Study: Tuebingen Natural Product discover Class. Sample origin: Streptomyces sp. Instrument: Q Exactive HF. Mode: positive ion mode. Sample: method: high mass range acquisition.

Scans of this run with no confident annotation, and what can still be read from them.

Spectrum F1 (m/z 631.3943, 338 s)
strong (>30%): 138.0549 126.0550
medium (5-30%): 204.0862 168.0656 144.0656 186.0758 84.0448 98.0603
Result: Candidate ion formulas, none certain: C35H55N2O8+, score 0.48. Small ions: 168.0656 C8H10NO3+, 144.0656 C6H10NO3+, 138.0549 C7H8NO2+, 126.0550 C6H8NO2+, 98.0603 C5H8NO+, 84.0448 C4H6NO+.

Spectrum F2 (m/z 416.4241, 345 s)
strong (>30%): 416.4241 [C29H54N+ (precursor)]
medium (5-30%): 220.2054 [C15H26N+] 248.2367 [C17H30N+] 218.2161 91.0547 [C7H7+]
weak (<5%): 57.0704 [C4H9+] 324.3627 [C22H46N+ (loss of C7H8)] 58.0657 [C3H8N+] 303.3383 136.0617 104.1025 74.0966 [C4H12N+] 199.9357 227.9179 71.0861 [C5H11+] 309.2594
Result: Likely formula C29H54N ([M]+, ion C29H54N+). Confidence 0.79.
Structure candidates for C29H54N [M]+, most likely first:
4-decyl-1-tetradecylpyridin-1-ium, CCCCCCCCCCCCCC[n+]1ccc(CCCCCCCCCC)cc1 0.24
3-decyl-1-tetradecylpyridin-1-ium, CCCCCCCCCCCCCC[n+]1cccc(CCCCCCCCCC)c1 0.12
1,4-didodecylpyridin-1-ium, CCCCCCCCCCCCc1cc[n+](CCCCCCCCCCCC)cc1 0.04
CCCCCCCCCCCCCC[N+](C)(C)CCCCCCCc1ccccc1 (in silico) 0.03
CCCCCCCCCCCC[N+](C)(C)CCCCCCCCCc1ccccc1 (in silico) 0.03
none of these 0.54

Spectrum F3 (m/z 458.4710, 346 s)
strong (>30%): 458.4714 [C32H60N+ (precursor)] 366.4087 212.2369 [C14H30N+] 91.0546 [C7H7+] 58.0658 [C3H8N+]
weak (<5%): 50.9401 303.3112 147.1168 [C11H15+] 76.9041 198.2223 [C13H28N+]
Result: Ion formula C32H60N+; adduct and structure open. Class: Benzene and substituted derivatives. Confidence 0.99.

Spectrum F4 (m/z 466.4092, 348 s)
strong (>30%): 89.0601 133.0859 57.0705 [C4H9+] 71.0861 [C5H11+]
medium (5-30%): 85.1016 [C6H13+] 90.0634 239.1489 [C10H23O6+] 177.1118 134.0892 72.0895
weak (<5%): 58.0738 73.0654 [C4H9O+]
Result: [M+NH4]+ of C25H52O6; a weak lead is CCCCCCCCCCCCCCCOCCOCCOCCOCCOCCO or something close to it. Class: Organooxygen compounds. Confidence 0.56.
Structure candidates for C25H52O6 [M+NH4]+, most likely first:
CCCCCCCCCCCCCCCOCCOCCOCCOCCOCCO 0.56
none of these 0.44

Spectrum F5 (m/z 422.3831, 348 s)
strong (>30%): 89.0601 57.0705 [C4H9+] 71.0861 [C5H11+] 133.0859
medium (5-30%): 85.1016 [C6H13+] 90.0634 195.1225 [C8H19O5+] 72.0895 134.0893 58.0738
weak (<5%): 86.1050 177.1117
Result: [M+NH4]+ of C23H48O5; a weak lead is 2-[2-[2-(2-pentadecoxyethoxy)ethoxy]ethoxy]ethanol, CCCCCCCCCCCCCCCOCCOCCOCCOCCO or something close to it. Class: Organooxygen compounds. Confidence 0.60.
Structure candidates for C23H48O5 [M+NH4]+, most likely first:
2-[2-[2-(2-pentadecoxyethoxy)ethoxy]ethoxy]ethanol, CCCCCCCCCCCCCCCOCCOCCOCCOCCO 0.60
none of these 0.40

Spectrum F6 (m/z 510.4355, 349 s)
strong (>30%): 89.0601 133.0858 57.0705 [C4H9+]
medium (5-30%): 71.0860 [C5H11+] 85.1015 [C6H13+] 177.1120 283.1755 [C12H27O7+] 492.5473 73.0653 [C4H9O+] 69.0704 [C5H9+] 90.0631
Result: [M+NH4]+ of C27H56O7; a weak lead is CCCCCCCCCCCCCCCOCCOCCOCCOCCOCCOCCO or something close to it. Class: Organooxygen compounds. Confidence 0.63.
Structure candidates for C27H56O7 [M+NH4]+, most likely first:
CCCCCCCCCCCCCCCOCCOCCOCCOCCOCCOCCO 0.63
none of these 0.37

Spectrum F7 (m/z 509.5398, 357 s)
strong (>30%): 74.0969 [C4H12N+] 324.3255 [C21H42NO+] 509.5406 [C33H69N2O+ (precursor)] 296.2944 [C19H38NO+]
medium (5-30%): 57.0705 [C4H9+] 75.1002 71.0860 [C5H11+] 85.1016 [C6H13+] 89.0601 95.0859 [C7H11+] 492.5114
weak (<5%): 226.2528 [C15H32N+] 81.0703 [C6H9+] 219.0538
Result: Likely formula C33H68N2O ([M+H]+, ion C33H69N2O+). Confidence 0.75.

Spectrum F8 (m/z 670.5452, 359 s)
strong (>30%): 89.0601 71.0860 [C5H11+] 133.0858 57.0705 [C4H9+]
medium (5-30%): 57.0341 [C3H5O+] 177.1118 101.0599 [C5H9O2+] 87.0444 [C4H7O2+] 75.0446 [C3H7O2+] 113.1327 [C8H17+] 119.0702 [C5H11O3+] 219.0475 73.0653 [C4H9O+]
weak (<5%): 59.0498 [C3H7O+]
Result: [M+NH4]+ of C35H72O10; a weak lead is CCCCCCCCCCCCCCCCCOCCOCCOCCOCCOCCOCCOCCOCCOCCO or something close to it. Class: Glycerolipids. Confidence 0.52.

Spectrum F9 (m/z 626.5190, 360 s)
strong (>30%): 89.0601 71.0860 [C5H11+] 133.0858 57.0705 [C4H9+]
medium (5-30%): 57.0342 [C3H5O+] 177.1120 101.0600 [C5H9O2+] 113.1325 [C8H17+] 115.0867 87.0443 [C4H7O2+] 119.0705 [C5H11O3+] 70.0657 75.0445 [C3H7O2+]
weak (<5%): 73.0651 [C4H9O+] 95.0856 [C7H11+] 283.1729
Result: [M+NH4]+ of C33H68O9; a weak lead is CCCCCCCCCCCCCCCCCOCCOCCOCCOCCOCCOCCOCCOCCO or something close to it. Class: Glycerolipids. Confidence 0.52.

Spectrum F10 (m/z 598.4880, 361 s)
strong (>30%): 89.0601 71.0861 [C5H11+] 57.0705 [C4H9+] 133.0859
medium (5-30%): 57.0341 [C3H5O+] 177.1121 101.0600 [C5H9O2+] 75.0446 [C3H7O2+] 113.1326 [C8H17+] 87.0445 [C4H7O2+] 119.0702 [C5H11O3+]
weak (<5%): 59.0499 [C3H7O+] 73.0652 [C4H9O+] 107.0704 [C4H11O3+]
Result: [M+NH4]+ of C31H64O9; a weak lead is CCCCCCCCCCCCCCCOCCOCCOCCOCCOCCOCCOCCOCCO or something close to it. Confidence 0.50.

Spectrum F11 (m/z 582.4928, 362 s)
strong (>30%): 89.0601 71.0861 [C5H11+] 133.0858 57.0705 [C4H9+]
medium (5-30%): 57.0341 [C3H5O+] 101.0601 [C5H9O2+] 219.0208 75.0446 [C3H7O2+] 177.1128 119.0701 [C5H11O3+] 113.1324 [C8H17+] 239.1483 [C10H23O6+] 313.1853 [C13H29O8+] 87.0444 [C4H7O2+] 145.0858 [C7H13O3+]
weak (<5%): 69.0703 [C5H9+] 109.1016 [C8H13+]
Result: [M+NH4]+ of C31H64O8; a weak lead is CCCCCCCCCCCCCCCCCOCCOCCOCCOCCOCCOCCOCCO or something close to it. Confidence 0.51.

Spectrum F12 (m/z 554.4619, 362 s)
strong (>30%): 89.0601 71.0860 [C5H11+] 133.0858 57.0705 [C4H9+]
medium (5-30%): 57.0341 [C3H5O+] 75.0445 [C3H7O2+] 101.0601 [C5H9O2+] 119.0706 [C5H11O3+] 177.1120 113.1324 [C8H17+] 219.0618 87.0446 [C4H7O2+] 239.1484 [C10H23O6+] 195.1227 [C8H19O5+]
weak (<5%): 107.0706 [C4H11O3+] 313.1845 69.0705 [C5H9+] 59.0497 [C3H7O+] 95.0858 [C7H11+] 74.0970
Result: [M+NH4]+ of C29H60O8; a weak lead is CCCCCCCCCCCCCCCOCCOCCOCCOCCOCCOCCOCCO or something close to it. Confidence 0.51.

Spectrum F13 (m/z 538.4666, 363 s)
strong (>30%): 89.0601 71.0860 [C5H11+] 57.0705 [C4H9+] 133.0859
medium (5-30%): 269.1590 [C11H25O7+] 177.1118 57.0341 [C3H5O+] 75.0445 [C3H7O2+] 195.1227 [C8H19O5+] 101.0599 [C5H9O2+] 119.0700 [C5H11O3+] 113.1328 [C8H17+] 95.0859 [C7H11+] 381.2831 87.0445 [C4H7O2+] 219.0753 151.0963 [C6H15O4+] 145.0858 [C7H13O3+]
weak (<5%): 219.0497 163.0963 [C7H15O4+] 69.0706 [C5H9+] 81.0703 [C6H9+]
Result: [M+NH4]+ of C29H60O7; a weak lead is CCCCCCCCCCCCCCCCCOCCOCCOCCOCCOCCOCCO or something close to it. Confidence 0.51.

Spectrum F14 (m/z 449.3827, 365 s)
strong (>30%): 89.0601 133.0859 71.0861 [C5H11+] 57.0705 [C4H9+]
medium (5-30%): 57.0341 [C3H5O+] 225.1330 [C9H21O6+] 151.0964 [C6H15O4+] 101.0600 [C5H9O2+] 75.0446 [C3H7O2+] 119.0703 [C5H11O3+] 87.0444 [C4H7O2+] 107.0706 [C4H11O3+] 59.0498 [C3H7O+]
Result: Likely formula C25H52O6 ([M+H]+, ion C25H53O6+). Confidence 0.86.

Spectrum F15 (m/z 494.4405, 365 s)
strong (>30%): 57.0705 [C4H9+] 89.0600 133.0861 71.0862 [C5H11+] 225.1332 [C9H21O6+]
medium (5-30%): 74.0970 85.1014 [C6H13+] 151.0963 [C6H15O4+] 54.9502 219.0522 219.0772 57.0340 [C3H5O+] 101.0597 [C5H9O2+] 119.0702 [C5H11O3+] 337.2583 [C17H37O6+] 107.0707 [C4H11O3+] 75.0445 [C3H7O2+] 87.0442 [C4H7O2+] 425.8966 69.0705 [C5H9+] 59.0496 [C3H7O+] 242.2852 [C16H36N+]
Result: Best ion formula, uncertain: C27H60NO6+. Confidence 0.89.

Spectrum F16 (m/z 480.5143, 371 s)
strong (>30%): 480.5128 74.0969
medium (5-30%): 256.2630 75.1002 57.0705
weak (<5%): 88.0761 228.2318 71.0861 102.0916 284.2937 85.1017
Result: Small ions: 102.0916 C5H12NO+, 88.0761 C4H10NO+, 74.0969 C4H12N+, 71.0861 C5H11+.

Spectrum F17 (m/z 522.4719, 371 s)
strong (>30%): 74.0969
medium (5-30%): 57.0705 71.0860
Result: Small ions: 74.0969 C4H12N+, 71.0860 C5H11+.

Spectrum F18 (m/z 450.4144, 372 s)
strong (>30%): 89.0601 181.1068 [C7H17O5+] 71.0860 [C5H11+] 57.0705 [C4H9+] 74.0969
medium (5-30%): 59.0497 [C3H7O+] 71.0496 [C4H7O+] 57.0341 [C3H5O+] 73.0653 [C4H9O+] 163.0960 [C7H15O4+] 75.0445 [C3H7O2+] 107.0705 [C4H11O3+] 218.1962 133.0860 131.0700 [C6H11O3+] 93.0549 [C3H9O3+] 145.0857 [C7H13O3+] 325.2698
weak (<5%): 87.0443 [C4H7O2+] 303.3272
Result: Best ion formula, uncertain: C25H56NO5+. Confidence 0.82.

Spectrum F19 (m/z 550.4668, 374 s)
strong (>30%): 74.0969
medium (5-30%): 57.0704 [C4H9+] 219.0682 303.3248 71.0860 [C5H11+] 83.0858 [C6H11+] 123.1178 [C9H15+]
weak (<5%): 67.0547 [C5H7+] 241.9739 488.8634
Result: Best ion formula, uncertain: C30H64NO7+. A better scan would help confirm this. Confidence 0.82.

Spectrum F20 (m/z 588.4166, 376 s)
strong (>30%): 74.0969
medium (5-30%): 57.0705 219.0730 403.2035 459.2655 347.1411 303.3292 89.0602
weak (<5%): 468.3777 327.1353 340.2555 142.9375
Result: Small ions: 89.0602 C4H9O2+, 74.0969 C4H12N+.

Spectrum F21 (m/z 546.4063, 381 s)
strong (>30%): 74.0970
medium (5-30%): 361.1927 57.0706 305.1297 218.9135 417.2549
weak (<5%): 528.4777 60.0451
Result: Candidate ion formulas, none certain: C33H57NO3P+, score 0.17. Small ions: 74.0970 C4H12N+.

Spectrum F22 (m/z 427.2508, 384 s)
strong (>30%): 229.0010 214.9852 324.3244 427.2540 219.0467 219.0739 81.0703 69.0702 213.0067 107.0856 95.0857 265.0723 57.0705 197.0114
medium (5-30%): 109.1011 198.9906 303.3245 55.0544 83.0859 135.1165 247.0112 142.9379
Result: Small ions: 109.1011 C8H13+, 107.0856 C8H11+, 95.0857 C7H11+, 83.0859 C6H11+, 81.0703 C6H9+, 69.0702 C5H9+, 55.0544 C4H7+.
